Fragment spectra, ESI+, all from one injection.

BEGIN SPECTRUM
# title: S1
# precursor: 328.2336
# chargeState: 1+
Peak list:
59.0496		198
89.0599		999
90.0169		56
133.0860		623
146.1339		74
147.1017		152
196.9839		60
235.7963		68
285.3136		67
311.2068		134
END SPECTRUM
[M+NH4]+ of C14H30O7; best candidate, uncertain: COCCOCCOCCOCCOCCOCCOC. Class: Organooxygen compounds. Retention 2.4 min.
Ranked candidates for C14H30O7 [M+NH4]+: COCCOCCOCCOCCOCCOCCOC, p=0.58 | none of these, p=0.42
Peaks: m/z 59.0496 C3H7O+ | m/z 89.0599 C4H9O2+ | m/z 133.0860 C6H13O3+ loss of C8H21NO4 | m/z 147.1017 C7H15O3+ loss of C7H19NO4 | m/z 311.2068 C14H31O7+ loss of NH3

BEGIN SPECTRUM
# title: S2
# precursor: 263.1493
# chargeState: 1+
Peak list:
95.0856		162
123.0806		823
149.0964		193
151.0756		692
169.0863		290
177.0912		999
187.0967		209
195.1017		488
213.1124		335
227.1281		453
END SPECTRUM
Ion C12H23O6+, likely [M+H]+ of C12H22O6; structure open. Retention 2.3 min.
Peaks: m/z 95.0856 C7H11+ loss of C5H12O6 | m/z 123.0806 C8H11O+ loss of C4H12O5 | m/z 149.0964 C10H13O+ loss of C2H10O5 | m/z 151.0756 C9H11O2+ loss of C3H12O4 | m/z 169.0863 C9H13O3+ loss of C3H10O3 | m/z 177.0912 C11H13O2+ loss of CH10O4 | m/z 187.0967 C9H15O4+ loss of C3H8O2 | m/z 195.1017 C11H15O3+ loss of CH8O3 | m/z 213.1124 C11H17O4+ loss of CH6O2 | m/z 227.1281 C12H19O4+ loss of 2 H2O

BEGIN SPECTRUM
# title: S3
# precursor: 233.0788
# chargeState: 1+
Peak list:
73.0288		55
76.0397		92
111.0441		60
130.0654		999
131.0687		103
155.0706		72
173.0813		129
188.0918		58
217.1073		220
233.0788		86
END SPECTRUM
Composition C11H14NaO4+; not identified further. Another ion of the same compound would help confirm this. Much of the strong signal is not assigned to this ion. Retention 2.5 min.

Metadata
Species: Mus musculus
Instrument: Q Exactive
Study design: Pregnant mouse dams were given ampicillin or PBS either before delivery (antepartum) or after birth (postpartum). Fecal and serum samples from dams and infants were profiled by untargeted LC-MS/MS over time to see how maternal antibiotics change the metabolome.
Material: serum
Method: C18 positive mode DDA Q Exactive
Project: Maternal Infant Mouse Antibiotics
Keywords: antibiotics, milk
